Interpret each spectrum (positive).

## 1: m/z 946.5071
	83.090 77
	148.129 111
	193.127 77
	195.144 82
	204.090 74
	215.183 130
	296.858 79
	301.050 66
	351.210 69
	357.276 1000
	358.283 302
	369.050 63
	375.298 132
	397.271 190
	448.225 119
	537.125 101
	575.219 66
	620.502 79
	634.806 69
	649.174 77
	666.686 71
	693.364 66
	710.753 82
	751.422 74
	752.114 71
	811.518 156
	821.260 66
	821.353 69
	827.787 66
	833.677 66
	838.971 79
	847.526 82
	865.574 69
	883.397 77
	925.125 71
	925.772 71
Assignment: Ion formula probably C48H81O14S2+. What was isolated is the M+1 isotope of that ion. RT 265 s.

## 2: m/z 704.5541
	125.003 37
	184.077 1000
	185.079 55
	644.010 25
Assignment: Likely the lipid PC O-31:1 (C39H78NO7P, [M+H]+). RT 338 s.
Peaks:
- 184.077 C12H10NO+

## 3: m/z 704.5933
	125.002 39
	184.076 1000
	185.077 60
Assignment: Ion formula probably C40H83NO6P+. RT 342 s.

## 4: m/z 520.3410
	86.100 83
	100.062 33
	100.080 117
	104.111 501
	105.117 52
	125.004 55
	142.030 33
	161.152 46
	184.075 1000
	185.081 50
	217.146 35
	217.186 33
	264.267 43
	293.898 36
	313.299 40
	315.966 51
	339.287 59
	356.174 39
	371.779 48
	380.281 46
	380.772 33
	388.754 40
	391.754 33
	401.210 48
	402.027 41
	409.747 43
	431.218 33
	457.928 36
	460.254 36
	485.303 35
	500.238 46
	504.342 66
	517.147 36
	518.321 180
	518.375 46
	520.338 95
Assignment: Tentatively the lipid LPC 18:2 (C26H50NO7P, [M+H]+). RT 383 s.
Peaks:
- 161.152 C9H21O2+
- 184.075 C12H10NO+
- 264.267 C18H34N+
- 339.287 C21H39O3+
- 380.281 C22H38NO4+
- 520.338 C26H51NO7P+ (precursor)

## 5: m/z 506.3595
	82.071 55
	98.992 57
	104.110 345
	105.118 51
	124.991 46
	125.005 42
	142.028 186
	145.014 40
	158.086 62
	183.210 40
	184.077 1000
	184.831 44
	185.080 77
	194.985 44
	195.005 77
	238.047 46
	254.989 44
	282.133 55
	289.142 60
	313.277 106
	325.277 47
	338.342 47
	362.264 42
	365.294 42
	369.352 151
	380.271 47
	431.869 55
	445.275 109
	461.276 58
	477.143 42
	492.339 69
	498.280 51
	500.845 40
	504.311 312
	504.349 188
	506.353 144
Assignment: Ion C26H53NO6P+, likely [M+H]+ of C26H52NO6P; structure open. RT 391 s.
Peaks:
- 183.210 C13H27+
- 184.077 C12H10NO+
- 195.005 C5H8O6P+
- 238.047 C7H13NO6P+
- 338.342 C22H44NO+

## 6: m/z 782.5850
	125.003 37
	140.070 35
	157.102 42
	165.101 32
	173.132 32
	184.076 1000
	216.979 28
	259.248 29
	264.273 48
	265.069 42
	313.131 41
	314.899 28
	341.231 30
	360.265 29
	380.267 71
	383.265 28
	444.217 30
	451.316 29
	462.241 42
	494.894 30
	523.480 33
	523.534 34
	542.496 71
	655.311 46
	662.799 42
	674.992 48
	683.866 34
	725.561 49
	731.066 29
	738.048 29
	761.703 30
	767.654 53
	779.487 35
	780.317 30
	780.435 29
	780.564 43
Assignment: Ion formula probably C41H82N3NaO7P+. Another ion of the same compound would help confirm this. RT 394 s.
Peaks:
- 157.102 C12H13+
- 184.076 C12H10NO+
- 542.496 C36H64NO2+

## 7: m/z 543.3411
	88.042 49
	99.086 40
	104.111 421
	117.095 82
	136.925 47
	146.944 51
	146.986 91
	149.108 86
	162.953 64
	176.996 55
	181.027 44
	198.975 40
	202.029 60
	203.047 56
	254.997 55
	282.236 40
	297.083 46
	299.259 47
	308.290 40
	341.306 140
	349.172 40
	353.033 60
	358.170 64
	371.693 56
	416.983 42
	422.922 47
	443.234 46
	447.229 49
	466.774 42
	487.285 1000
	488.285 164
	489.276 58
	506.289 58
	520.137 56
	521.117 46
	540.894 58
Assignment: Ion formula probably C24H52N2O9P+. Another ion of the same compound would help confirm this. Some main peaks are unassigned, so the spectrum may be mixed. RT 414 s.

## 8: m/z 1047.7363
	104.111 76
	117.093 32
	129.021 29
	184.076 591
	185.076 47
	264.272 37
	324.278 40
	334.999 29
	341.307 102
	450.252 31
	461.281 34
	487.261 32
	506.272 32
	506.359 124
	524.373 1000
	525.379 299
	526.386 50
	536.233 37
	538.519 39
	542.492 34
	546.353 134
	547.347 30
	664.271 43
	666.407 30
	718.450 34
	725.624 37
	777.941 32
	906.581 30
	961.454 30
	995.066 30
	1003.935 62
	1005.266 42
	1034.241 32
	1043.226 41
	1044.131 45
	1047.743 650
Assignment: Ion formula probably C52H109N2O14P2+. RT 418 s.

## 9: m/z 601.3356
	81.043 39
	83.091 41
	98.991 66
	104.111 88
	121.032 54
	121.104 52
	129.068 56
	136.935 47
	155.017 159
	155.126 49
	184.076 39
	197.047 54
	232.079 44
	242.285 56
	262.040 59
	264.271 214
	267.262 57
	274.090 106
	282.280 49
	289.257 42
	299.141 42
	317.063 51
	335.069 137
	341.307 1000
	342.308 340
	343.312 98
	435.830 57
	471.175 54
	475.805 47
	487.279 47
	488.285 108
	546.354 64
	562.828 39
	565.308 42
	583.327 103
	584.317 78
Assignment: Tentatively the lipid LPI 18:0 (C27H53O12P, [M+H]+). A better scan would help confirm this. RT 420 s.
Peaks:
- 299.141 C15H24O4P+
- 317.063 C9H18O10P+
- 341.307 C21H41O3+
- 583.327 C27H52O11P+

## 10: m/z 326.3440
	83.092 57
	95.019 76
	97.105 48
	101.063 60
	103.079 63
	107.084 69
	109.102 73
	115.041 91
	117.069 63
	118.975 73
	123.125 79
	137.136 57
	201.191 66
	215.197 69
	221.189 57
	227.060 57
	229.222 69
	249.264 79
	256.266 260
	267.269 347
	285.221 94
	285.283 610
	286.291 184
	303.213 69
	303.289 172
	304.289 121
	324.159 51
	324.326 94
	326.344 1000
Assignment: Ion formula probably C21H44NO+. A better scan would help confirm this. RT 481 s.

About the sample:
Sample origin: Homo sapiens
MS platform: impact
Extract: ethanol-water (9:1)
Time: day 2
Method: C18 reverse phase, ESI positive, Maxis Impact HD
Clinical group: healthy
Material: feces
Project: Malawi Legume Study
